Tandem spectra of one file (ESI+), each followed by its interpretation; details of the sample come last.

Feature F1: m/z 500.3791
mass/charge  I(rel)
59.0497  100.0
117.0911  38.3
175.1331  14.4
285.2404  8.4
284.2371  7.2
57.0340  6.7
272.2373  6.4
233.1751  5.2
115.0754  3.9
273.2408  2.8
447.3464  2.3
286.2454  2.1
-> [M+NH4]+ of C24H50O9, probably PPG (8), CC(O)COC(C)COC(C)COC(C)COC(C)COC(C)COC(C)COC(C)CO. Class: Organooxygen compounds. Eluted at 194 s.
Fragment ions: 57.0340 C3H5O+; 59.0497 C3H7O+; 117.0911 C6H13O2+; 175.1331 C9H19O3+; 233.1751 C12H25O4+; 272.2373 C19H30N+
Chance of each structure for C24H50O9 [M+NH4]+: PPG (8), CC(O)COC(C)COC(C)COC(C)COC(C)COC(C)COC(C)COC(C)CO (0.71); CC(O)COC(C)COC(C)COC(C)COCC(C)OCC(C)OCC(C)OCC(C)O (0.06); none of these (0.23)

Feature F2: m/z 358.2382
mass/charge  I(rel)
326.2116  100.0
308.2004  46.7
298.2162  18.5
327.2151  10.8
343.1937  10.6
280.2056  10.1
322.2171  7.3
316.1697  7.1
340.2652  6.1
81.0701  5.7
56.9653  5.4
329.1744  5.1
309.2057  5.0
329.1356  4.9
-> Likely formula C22H31NO3 ([M+H]+, ion C22H32NO3+). Eluted at 187 s.
Fragment ions: 81.0701 C6H9+; 280.2056 C20H26N+; 298.2162 C20H28NO+; 308.2004 C21H26NO+; 322.2171 C22H28NO+; 326.2116 C21H28NO2+

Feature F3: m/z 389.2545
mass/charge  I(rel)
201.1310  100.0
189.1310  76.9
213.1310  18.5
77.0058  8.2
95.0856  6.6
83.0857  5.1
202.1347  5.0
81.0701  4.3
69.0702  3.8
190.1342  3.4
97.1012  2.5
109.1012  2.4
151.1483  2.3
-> Fragments with one fitting formula: 95.0856 C7H11+, 83.0857 C6H11+. Formula candidates: C21H41O2S2+ (96% of fragment height). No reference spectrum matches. Eluted at 188 s.

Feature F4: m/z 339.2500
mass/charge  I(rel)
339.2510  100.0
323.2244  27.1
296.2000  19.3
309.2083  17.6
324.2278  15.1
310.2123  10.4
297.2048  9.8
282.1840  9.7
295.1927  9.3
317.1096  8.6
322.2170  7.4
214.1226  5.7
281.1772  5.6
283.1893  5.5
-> No formula scored well. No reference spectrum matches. Eluted at 199 s.

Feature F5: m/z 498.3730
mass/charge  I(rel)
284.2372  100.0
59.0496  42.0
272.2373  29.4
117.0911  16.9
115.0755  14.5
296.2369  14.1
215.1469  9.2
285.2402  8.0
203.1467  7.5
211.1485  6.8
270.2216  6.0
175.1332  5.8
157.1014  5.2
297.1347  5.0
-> Fragments with one fitting formula: 157.1014 C12H13+, 59.0496 C3H7O+. No formula scored well. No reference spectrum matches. Eluted at 199 s.

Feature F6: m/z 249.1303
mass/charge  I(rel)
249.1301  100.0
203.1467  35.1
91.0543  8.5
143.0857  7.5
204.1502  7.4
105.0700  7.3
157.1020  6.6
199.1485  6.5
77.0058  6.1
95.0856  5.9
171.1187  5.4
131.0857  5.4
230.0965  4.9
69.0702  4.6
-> Fragments with one fitting formula: 157.1020 C12H13+, 143.0857 C11H11+, 131.0857 C10H11+, 105.0700 C8H9+, 95.0856 C7H11+, 91.0543 C7H7+, 69.0702 C5H9+. Often a marker: 91.0543 (benzyl or tropylium); isomers are possible. No formula scored well. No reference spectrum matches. Eluted at 194 s.

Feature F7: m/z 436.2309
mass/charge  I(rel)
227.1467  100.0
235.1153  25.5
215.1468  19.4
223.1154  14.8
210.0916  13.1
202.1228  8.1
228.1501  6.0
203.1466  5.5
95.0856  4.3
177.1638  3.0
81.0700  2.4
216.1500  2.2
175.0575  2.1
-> Formula candidates: C27H34NO2S+ (97% of fragment height). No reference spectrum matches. Eluted at 198 s.

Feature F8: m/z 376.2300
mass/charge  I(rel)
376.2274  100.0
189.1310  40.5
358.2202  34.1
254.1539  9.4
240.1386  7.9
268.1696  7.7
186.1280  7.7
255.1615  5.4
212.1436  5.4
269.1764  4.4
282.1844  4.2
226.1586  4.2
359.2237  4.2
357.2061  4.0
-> Losses from the precursor: H2O to 358.2202. Formula candidates: C22H34NO2S+ (89% of fragment height). Top candidate: [M+H]+ of C22H33NO2S. Assuming C22H34NO2S+: assigned ions: 358.2202 C22H32NOS+, 282.1844 C19H24NO+, 268.1696 C18H22NO+, 254.1539 C17H20NO+, 240.1386 C16H18NO+, 226.1586 C16H20N+, 212.1436 C15H18N+, 189.1310 C10H21OS+, 186.1280 C13H16N+. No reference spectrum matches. Eluted at 192 s.

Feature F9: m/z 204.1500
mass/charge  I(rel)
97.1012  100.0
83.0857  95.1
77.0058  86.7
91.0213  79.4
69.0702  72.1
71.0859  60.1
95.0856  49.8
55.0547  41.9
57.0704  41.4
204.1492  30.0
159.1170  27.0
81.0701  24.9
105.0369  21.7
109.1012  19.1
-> Likely formula C11H22OS ([M+H]+, ion C11H23OS+). The selected precursor is its M+1 isotope peak. Eluted at 186 s.

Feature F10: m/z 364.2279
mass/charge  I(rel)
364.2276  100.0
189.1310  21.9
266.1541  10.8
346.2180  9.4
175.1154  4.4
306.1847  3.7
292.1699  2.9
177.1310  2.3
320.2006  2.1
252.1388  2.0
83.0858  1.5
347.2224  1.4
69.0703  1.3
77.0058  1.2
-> Losses from the precursor: H2O to 346.2180. Fragments with one fitting formula: 83.0858 C6H11+, 69.0703 C5H9+. No formula scored well. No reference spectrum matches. Eluted at 186 s.

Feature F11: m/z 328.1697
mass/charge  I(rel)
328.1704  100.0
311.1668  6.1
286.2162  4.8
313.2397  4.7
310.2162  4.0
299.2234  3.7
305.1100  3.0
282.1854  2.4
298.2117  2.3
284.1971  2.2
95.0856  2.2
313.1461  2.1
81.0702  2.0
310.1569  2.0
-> Fragments with one fitting formula: 95.0856 C7H11+, 81.0702 C6H9+. No formula scored well. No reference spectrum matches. Eluted at 190 s.

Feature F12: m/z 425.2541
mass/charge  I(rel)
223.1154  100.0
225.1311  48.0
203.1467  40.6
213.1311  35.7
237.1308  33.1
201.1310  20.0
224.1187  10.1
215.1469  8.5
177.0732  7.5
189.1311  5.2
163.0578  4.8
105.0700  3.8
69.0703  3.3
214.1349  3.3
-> Tentative composition C23H37O7+. A better scan would help confirm this. Eluted at 191 s.

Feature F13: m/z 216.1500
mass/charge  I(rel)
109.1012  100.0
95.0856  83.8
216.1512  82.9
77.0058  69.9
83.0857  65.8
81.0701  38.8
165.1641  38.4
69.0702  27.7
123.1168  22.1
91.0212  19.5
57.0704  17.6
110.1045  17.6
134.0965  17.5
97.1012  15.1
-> Likely formula C12H22OS ([M+H]+, ion C12H23OS+). The selected precursor is its M+1 isotope peak. Eluted at 188 s.

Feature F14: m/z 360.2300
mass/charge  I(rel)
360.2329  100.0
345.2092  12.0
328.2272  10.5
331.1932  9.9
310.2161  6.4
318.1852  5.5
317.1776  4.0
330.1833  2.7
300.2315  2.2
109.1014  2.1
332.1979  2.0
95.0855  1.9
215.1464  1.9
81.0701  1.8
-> Tentative composition C25H30NO+. Eluted at 198 s.
Fragment ions: 81.0701 C6H9+; 95.0855 C7H11+; 109.1014 C8H13+; 310.2161 C21H28NO+; 317.1776 C22H23NO+•; 318.1852 C22H24NO+; 331.1932 C23H25NO+•; 345.2092 C24H27NO+•; 360.2329 precursor

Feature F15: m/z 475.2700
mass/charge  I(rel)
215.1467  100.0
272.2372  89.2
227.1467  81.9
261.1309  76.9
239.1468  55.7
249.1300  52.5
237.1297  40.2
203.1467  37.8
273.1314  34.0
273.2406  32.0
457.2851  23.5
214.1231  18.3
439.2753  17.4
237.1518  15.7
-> No formula scored well. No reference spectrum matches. Eluted at 201 s.

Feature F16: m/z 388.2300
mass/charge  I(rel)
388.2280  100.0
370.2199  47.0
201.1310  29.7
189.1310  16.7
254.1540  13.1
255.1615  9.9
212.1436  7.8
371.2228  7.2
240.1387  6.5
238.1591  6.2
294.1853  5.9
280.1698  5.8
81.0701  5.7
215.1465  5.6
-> Losses from the precursor: H2O to 370.2199. Formula candidates: C23H34NO2S+ (92% of fragment height). Top candidate: [M+H]+ of C23H33NO2S. Assuming C23H34NO2S+: fragment formulas: 370.2199 C23H32NOS+, 294.1853 C20H24NO+, 280.1698 C19H22NO+, 254.1540 C17H20NO+, 240.1387 C16H18NO+, 238.1591 C17H20N+, 215.1465 C12H23OS+, 212.1436 C15H18N+, 201.1310 C11H21OS+, 189.1310 C10H21OS+, 81.0701 C6H9+. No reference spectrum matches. Eluted at 193 s.

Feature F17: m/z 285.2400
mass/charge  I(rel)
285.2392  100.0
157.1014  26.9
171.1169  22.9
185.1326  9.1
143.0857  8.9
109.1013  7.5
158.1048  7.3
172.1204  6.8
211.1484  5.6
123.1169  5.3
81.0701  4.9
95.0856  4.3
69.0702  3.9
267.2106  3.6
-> Fragments with one fitting formula: 81.0701 C6H9+, 69.0702 C5H9+. No formula scored well. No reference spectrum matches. Eluted at 195 s.

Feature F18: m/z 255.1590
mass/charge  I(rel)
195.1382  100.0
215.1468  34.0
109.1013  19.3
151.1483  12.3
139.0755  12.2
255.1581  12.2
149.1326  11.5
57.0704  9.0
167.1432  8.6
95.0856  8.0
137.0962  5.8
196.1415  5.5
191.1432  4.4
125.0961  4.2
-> Likely formula C14H22O4 ([M+H]+, ion C14H23O4+). Eluted at 203 s.
Fragment ions: 57.0704 C4H9+; 95.0856 C7H11+; 109.1013 C8H13+; 125.0961 C8H13O+; 137.0962 C9H13O+; 139.0755 C8H11O2+; 149.1326 C11H17+; 151.1483 C11H19+; 167.1432 C11H19O+; 191.1432 C13H19O+; 195.1382 C12H19O2+; 255.1581 precursor

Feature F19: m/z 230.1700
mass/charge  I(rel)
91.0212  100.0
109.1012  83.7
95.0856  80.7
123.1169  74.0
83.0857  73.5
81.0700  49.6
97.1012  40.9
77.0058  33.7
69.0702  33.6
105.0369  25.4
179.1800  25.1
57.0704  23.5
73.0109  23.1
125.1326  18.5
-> Fragments with one fitting formula: 125.1326 C9H17+, 123.1169 C9H15+, 109.1012 C8H13+, 97.1012 C7H13+, 95.0856 C7H11+, 83.0857 C6H11+, 81.0700 C6H9+, 69.0702 C5H9+, 57.0704 C4H9+. No formula scored well. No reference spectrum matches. Eluted at 204 s.

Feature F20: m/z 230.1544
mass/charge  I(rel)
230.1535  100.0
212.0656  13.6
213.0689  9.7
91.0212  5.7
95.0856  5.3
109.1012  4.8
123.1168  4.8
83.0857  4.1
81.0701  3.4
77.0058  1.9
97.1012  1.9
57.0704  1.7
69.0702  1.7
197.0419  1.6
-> Ion formula C15H20NO+; adduct and structure open. A better scan would help confirm this. Eluted at 202 s.

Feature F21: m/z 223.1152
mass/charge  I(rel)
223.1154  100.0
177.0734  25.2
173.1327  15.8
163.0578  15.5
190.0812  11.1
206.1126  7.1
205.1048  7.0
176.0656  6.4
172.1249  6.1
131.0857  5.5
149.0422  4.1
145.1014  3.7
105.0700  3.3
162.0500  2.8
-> Likely formula C13H18OS ([M+H]+, ion C13H19OS+). Eluted at 190 s.
Fragment ions: 105.0700 C8H9+; 131.0857 C10H11+; 145.1014 C11H13+; 149.0422 C9H9S+; 162.0500 C10H10S+•; 163.0578 C10H11S+; 172.1249 C13H16+•; 173.1327 C13H17+; 176.0656 C11H12S+•; 177.0734 C11H13S+; 190.0812 C12H14S+•; 205.1048 C13H17S+; 206.1126 C13H18S+•; 223.1154 precursor

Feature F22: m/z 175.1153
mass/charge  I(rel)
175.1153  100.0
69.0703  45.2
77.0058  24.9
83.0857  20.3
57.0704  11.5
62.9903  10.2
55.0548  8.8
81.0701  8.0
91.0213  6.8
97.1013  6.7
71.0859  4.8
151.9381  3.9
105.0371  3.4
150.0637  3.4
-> Likely formula C9H18OS ([M+H]+, ion C9H19OS+). Eluted at 195 s.
Fragment ions: 55.0548 C4H7+; 57.0704 C4H9+; 62.9903 CH3OS+; 69.0703 C5H9+; 71.0859 C5H11+; 77.0058 C2H5OS+; 81.0701 C6H9+; 83.0857 C6H11+; 91.0213 C3H7OS+; 97.1013 C7H13+; 105.0371 C4H9OS+; 175.1153 precursor

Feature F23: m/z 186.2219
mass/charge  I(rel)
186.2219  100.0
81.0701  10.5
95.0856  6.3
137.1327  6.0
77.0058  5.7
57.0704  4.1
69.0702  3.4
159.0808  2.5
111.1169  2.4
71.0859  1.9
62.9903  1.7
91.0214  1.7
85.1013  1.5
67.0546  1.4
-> Ion formula C12H28N+; adduct and structure open. Eluted at 192 s.

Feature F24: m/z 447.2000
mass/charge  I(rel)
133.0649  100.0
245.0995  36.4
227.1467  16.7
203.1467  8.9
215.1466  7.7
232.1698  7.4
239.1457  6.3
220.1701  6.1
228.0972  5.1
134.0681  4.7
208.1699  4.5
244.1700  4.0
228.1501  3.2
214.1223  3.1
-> Tentative composition C24H31O8+. A better scan would help confirm this. Eluted at 202 s.
Fragment ions: 133.0649 C9H9O+
Chance of each structure for C24H30O8 [M+H]+: COc1ccc(C2OC3COC(c4ccc(C)c(C)c4)OC3C(C(O)CO)O2)cc1OC (0.07); COc1ccc(C2OCC3OC(c4ccc(C)c(C)c4)OC(C(O)CO)C3O2)cc1OC (0.05); none of these (0.88)

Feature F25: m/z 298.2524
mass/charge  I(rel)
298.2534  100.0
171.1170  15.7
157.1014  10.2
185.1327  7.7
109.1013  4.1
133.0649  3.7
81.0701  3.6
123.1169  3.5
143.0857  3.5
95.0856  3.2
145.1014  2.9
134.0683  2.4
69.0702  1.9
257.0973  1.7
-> Tentative composition C21H32N+. Eluted at 200 s.
Fragment ions: 69.0702 C5H9+; 81.0701 C6H9+; 95.0856 C7H11+; 109.1013 C8H13+; 123.1169 C9H15+; 143.0857 C11H11+; 145.1014 C11H13+; 157.1014 C12H13+; 171.1170 C13H15+; 185.1327 C14H17+; 298.2534 precursor

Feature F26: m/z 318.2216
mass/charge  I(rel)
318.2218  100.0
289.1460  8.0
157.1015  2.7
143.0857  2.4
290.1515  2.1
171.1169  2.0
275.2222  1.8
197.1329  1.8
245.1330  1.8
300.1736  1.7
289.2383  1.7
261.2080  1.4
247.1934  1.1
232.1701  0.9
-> Ion formula C23H28N+; adduct and structure open. Another ion of the same compound would help confirm this. Eluted at 199 s.

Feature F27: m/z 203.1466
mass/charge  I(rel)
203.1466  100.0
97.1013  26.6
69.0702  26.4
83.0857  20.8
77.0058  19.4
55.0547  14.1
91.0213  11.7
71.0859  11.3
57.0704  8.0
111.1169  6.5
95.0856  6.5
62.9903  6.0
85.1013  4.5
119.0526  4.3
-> Likely formula C11H22OS ([M+H]+, ion C11H23OS+). Eluted at 198 s.
Fragment ions: 55.0547 C4H7+; 57.0704 C4H9+; 62.9903 CH3OS+; 69.0702 C5H9+; 71.0859 C5H11+; 77.0058 C2H5OS+; 83.0857 C6H11+; 85.1013 C6H13+; 91.0213 C3H7OS+; 95.0856 C7H11+; 97.1013 C7H13+; 111.1169 C8H15+; 119.0526 C5H11OS+; 203.1466 precursor

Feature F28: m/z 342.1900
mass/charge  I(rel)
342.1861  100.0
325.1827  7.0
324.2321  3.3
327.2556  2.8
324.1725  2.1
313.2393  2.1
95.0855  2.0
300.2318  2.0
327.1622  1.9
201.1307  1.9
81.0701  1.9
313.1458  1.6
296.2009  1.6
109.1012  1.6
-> Fragments with one fitting formula: 109.1012 C8H13+, 95.0855 C7H11+, 81.0701 C6H9+. No formula scored well. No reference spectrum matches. Eluted at 201 s.

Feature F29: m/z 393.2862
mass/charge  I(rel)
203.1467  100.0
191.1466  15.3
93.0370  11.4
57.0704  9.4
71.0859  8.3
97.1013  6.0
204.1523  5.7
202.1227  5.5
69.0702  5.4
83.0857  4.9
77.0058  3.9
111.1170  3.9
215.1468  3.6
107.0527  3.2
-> Fragments with one fitting formula: 97.1013 C7H13+, 71.0859 C5H11+, 69.0702 C5H9+, 57.0704 C4H9+. No formula scored well. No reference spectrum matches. Eluted at 196 s.

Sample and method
Source given for the study: environmental samples
Acquired on: Q Exactive
Preparation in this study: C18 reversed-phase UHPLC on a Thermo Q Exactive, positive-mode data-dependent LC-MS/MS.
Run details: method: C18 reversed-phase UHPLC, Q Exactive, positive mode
Title: EMP 500 Metabolomics
